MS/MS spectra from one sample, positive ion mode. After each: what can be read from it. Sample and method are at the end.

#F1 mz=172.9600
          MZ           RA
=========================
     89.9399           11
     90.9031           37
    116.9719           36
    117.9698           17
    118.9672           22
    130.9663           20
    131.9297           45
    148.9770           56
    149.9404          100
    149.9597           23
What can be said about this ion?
Reads as inorganic or metal-containing ion. Estimated probability 0.80. Eluted at 515 s.

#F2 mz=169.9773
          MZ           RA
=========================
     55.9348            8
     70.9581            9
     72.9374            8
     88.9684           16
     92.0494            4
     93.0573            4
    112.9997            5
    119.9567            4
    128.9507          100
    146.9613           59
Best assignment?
Reads as inorganic or metal-containing ion. Estimated probability 0.80. Eluted at 503 s.

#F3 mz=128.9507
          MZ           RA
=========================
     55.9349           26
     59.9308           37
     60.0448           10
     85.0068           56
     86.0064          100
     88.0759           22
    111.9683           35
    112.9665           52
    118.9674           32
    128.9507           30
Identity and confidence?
Reads as inorganic or metal-containing ion. This scan alone may not settle the call. Estimated probability 0.78. Eluted at 514 s.

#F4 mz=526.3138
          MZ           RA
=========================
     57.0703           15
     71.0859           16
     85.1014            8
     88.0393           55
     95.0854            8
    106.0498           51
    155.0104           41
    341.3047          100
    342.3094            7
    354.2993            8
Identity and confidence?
A weak lead: LPS 18:0, C24H48NO9P, [M+H]+. Estimated probability 0.68. Eluted at 487 s.
Annotated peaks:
  57.0703 = C4H9+
  71.0859 = C5H11+
  85.1014 = C6H13+
  88.0393 = C3H6NO2+
  95.0854 = C7H11+
  106.0498 = C3H8NO3+
  155.0104 = C3H8O5P+
  341.3047 = C21H41O3+
  354.2993 = C21H40NO3+

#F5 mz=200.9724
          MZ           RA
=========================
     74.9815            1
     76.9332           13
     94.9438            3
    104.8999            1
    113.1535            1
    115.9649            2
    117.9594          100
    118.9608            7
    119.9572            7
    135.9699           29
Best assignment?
Reads as inorganic or metal-containing ion. Estimated probability 0.80. Eluted at 485 s.

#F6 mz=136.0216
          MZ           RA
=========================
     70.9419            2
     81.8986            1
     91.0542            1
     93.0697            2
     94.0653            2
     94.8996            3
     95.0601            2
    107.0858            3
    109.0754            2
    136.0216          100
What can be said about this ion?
Reads as inorganic or metal-containing ion. This scan alone may not settle the call. Estimated probability 0.78. Eluted at 525 s.

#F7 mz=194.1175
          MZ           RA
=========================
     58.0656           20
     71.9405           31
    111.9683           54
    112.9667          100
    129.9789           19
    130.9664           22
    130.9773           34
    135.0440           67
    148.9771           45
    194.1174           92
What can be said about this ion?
Ion formula C11H16NO2+; adduct and structure open. Much of the strong signal is not assigned to this ion. Eluted at 483 s.

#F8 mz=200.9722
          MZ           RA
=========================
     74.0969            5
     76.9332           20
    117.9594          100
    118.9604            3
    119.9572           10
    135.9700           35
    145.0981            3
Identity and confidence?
Reads as inorganic or metal-containing ion. Estimated probability 0.80. Eluted at 517 s.

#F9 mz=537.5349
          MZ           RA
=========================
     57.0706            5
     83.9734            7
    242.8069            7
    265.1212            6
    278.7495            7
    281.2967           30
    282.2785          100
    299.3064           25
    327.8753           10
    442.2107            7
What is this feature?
Tentatively N-[2-(hexadecanoylamino)ethyl]hexadecanamide, CCCCCCCCCCCCCCCC(=O)NCCNC(=O)CCCCCCCCCCCCCCC or a related isomer (C34H68N2O2, [M+H]+). Likely class: Fatty Acyls. Estimated probability 0.50. Eluted at 519 s.
Annotated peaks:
  57.0706 = C4H9+
  282.2785 = C18H36NO+
  299.3064 = C18H39N2O+
Candidates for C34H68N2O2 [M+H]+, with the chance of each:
  N-[2-(hexadecanoylamino)ethyl]hexadecanamide, CCCCCCCCCCCCCCCC(=O)NCCNC(=O)CCCCCCCCCCCCCCC 0.41
  2-hexyl-N-[2-(2-hexyldecanoylamino)ethyl]decanamide, CCCCCCCCC(CCCCCC)C(=O)NCCNC(=O)C(CCCCCC)CCCCCCCC 0.04
  none of these 0.55

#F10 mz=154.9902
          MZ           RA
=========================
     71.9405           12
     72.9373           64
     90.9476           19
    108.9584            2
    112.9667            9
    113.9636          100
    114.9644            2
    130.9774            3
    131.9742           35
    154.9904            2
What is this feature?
Reads as inorganic or metal-containing ion. Estimated probability 0.80. Eluted at 521 s.

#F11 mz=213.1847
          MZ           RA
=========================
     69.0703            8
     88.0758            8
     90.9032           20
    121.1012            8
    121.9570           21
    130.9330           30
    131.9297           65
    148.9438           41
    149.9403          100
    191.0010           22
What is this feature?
Best ion formula, uncertain: C13H25O2+. Much of the strong signal is not assigned to this ion. Eluted at 500 s.

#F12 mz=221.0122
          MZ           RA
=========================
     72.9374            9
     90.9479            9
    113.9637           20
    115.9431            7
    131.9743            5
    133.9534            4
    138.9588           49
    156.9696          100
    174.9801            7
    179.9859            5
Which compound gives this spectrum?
Reads as inorganic or metal-containing ion. Estimated probability 0.80. Eluted at 523 s.

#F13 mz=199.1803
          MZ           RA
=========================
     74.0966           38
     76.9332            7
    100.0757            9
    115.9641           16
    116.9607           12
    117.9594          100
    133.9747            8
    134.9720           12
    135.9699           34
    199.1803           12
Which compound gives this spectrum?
C11H23N2O+; most likely C11H22N2O as [M+H]+. No structure assigned. Much of the strong signal is not assigned to this ion. Eluted at 510 s.

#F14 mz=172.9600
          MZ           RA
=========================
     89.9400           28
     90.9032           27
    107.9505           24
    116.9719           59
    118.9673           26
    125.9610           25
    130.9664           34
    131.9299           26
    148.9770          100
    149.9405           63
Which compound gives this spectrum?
Reads as inorganic or metal-containing ion. Estimated probability 0.80. Eluted at 485 s.

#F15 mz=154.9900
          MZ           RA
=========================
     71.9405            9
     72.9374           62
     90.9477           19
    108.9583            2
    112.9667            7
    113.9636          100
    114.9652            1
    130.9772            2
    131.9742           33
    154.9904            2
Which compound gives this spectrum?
Reads as inorganic or metal-containing ion. Estimated probability 0.80. Eluted at 491 s.

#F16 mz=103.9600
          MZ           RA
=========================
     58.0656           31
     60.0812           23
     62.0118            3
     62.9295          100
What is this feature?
Reads as inorganic or metal-containing ion. This scan alone may not settle the call. Estimated probability 0.78. Eluted at 520 s.

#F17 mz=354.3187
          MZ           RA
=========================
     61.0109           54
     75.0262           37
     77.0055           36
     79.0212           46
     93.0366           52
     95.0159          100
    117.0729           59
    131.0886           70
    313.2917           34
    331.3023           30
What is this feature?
Unknown. Eluted at 514 s.

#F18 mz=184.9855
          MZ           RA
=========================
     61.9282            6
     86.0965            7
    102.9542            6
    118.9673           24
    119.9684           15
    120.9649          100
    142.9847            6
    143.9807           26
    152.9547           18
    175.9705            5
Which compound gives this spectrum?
Reads as inorganic or metal-containing ion. Estimated probability 0.80. Eluted at 505 s.

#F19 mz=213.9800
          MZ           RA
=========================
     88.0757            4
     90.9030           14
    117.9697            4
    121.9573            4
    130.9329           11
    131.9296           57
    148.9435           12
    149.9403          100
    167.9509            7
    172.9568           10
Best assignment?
Reads as inorganic or metal-containing ion. Estimated probability 0.80. Eluted at 530 s.

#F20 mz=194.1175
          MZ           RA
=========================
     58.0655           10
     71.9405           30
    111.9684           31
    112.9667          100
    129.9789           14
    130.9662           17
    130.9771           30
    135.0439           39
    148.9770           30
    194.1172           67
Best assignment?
Ion formula C11H16NO2+; adduct and structure open. Much of the strong signal is not assigned to this ion. Eluted at 513 s.

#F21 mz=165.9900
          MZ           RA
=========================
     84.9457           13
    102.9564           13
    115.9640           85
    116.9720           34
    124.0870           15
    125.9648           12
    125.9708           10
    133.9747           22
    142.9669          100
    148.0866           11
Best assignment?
Reads as inorganic or metal-containing ion. Estimated probability 0.80. Eluted at 526 s.

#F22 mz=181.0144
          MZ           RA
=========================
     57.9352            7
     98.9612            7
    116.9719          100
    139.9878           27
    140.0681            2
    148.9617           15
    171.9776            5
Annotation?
Reads as inorganic or metal-containing ion. Estimated probability 0.80. Eluted at 501 s.

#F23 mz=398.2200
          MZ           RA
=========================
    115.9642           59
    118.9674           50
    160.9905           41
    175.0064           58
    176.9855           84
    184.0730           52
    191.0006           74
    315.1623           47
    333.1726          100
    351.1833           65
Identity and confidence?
Tentative formulas, best first: C17H36NO7S+ (score 0.19, explains 84%). Eluted at 492 s.

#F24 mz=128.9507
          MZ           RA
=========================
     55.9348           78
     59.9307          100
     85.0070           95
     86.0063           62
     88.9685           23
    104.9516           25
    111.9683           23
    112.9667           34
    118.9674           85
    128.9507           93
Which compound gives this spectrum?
Reads as inorganic or metal-containing ion. Estimated probability 0.80. Eluted at 484 s.

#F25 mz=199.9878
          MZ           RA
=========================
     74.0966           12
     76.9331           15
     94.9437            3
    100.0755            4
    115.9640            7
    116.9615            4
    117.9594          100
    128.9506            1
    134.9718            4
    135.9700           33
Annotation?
Reads as inorganic or metal-containing ion. Estimated probability 0.80. Eluted at 481 s.

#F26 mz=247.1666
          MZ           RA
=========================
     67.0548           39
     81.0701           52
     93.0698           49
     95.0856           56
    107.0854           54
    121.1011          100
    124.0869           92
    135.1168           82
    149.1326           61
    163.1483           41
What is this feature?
Best ion formula, uncertain: C16H23O2+. Estimated probability 0.89. Eluted at 503 s.
Annotated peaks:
  67.0548 = C5H7+
  81.0701 = C6H9+
  93.0698 = C7H9+
  95.0856 = C7H11+
  107.0854 = C8H11+
  121.1011 = C9H13+
  135.1168 = C10H15+
  149.1326 = C11H17+ loss of C5H6O2
  163.1483 = C12H19+ loss of C4H4O2

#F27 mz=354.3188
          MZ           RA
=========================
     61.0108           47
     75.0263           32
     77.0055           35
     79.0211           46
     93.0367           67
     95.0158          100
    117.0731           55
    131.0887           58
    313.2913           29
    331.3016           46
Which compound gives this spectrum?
Unknown. Eluted at 483 s.

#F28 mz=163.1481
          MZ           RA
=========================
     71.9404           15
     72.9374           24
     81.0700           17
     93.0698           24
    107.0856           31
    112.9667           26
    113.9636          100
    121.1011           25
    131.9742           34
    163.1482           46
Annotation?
Ion formula C12H19+; adduct and structure open. This scan alone may not settle the call. Much of the strong signal is not assigned to this ion. Eluted at 500 s.

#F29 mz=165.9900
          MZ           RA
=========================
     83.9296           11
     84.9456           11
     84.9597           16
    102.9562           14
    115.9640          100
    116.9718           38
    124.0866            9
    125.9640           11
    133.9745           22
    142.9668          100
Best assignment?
Reads as inorganic or metal-containing ion. Estimated probability 0.80. Eluted at 495 s.

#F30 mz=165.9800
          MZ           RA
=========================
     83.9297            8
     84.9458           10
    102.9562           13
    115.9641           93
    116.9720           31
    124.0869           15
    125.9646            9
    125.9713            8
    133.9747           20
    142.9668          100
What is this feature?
Reads as inorganic or metal-containing ion. Estimated probability 0.80. Eluted at 520 s.

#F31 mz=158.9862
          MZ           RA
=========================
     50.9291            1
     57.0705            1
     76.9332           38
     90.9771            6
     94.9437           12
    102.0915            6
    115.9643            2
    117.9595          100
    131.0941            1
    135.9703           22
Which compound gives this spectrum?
Reads as inorganic or metal-containing ion. Estimated probability 0.80. Eluted at 524 s.

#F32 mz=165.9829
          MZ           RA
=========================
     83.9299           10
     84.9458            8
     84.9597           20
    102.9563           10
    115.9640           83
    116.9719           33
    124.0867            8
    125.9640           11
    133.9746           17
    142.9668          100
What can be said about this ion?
Reads as inorganic or metal-containing ion. Estimated probability 0.80. Eluted at 490 s.

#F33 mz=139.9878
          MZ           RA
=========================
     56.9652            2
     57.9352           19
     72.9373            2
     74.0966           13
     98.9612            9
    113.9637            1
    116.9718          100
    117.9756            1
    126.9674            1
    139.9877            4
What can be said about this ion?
Reads as inorganic or metal-containing ion. This scan alone may not settle the call. Estimated probability 0.78. Eluted at 494 s.

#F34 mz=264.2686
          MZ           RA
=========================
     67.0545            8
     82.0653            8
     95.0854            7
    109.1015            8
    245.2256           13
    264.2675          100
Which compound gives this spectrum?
C18H34N+; most likely C18H33N as [M+H]+. No structure assigned. Estimated probability 0.87. Eluted at 528 s.
Annotated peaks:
  67.0545 = C5H7+
  82.0653 = C5H8N+
  95.0854 = C7H11+
  109.1015 = C8H13+
  264.2675 = C18H34N+ (precursor)
Candidates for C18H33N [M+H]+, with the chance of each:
  oleonitrile, CCCCCCCCC=CCCCCCCCC#N 0.23
  octadeca-9,12,15-trien-1-amine, CCC=CCC=CCC=CCCCCCCCCN 0.14
  3-(dicyclohexylmethyl)piperidine, C1CCC(C(C2CCCCC2)C2CCCNC2)CC1 0.06
  1-[(5E)-6,10-dimethylundeca-5,9-dien-2-yl]piperidine, CC(C)=CCCC(C)=CCCC(C)N1CCCCC1 0.04
  none of these 0.53

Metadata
Organism: Mus musculus
Mass spectrometer: Q Exactive
Sample: extract: methanol-water (1:1); method: C18 reverse phase, positive ESI, Q Exactive; material: uterus; sex: female
Title: ABX 3D Mouse Plates 17-21
Tags: Antibiotics, mouse models
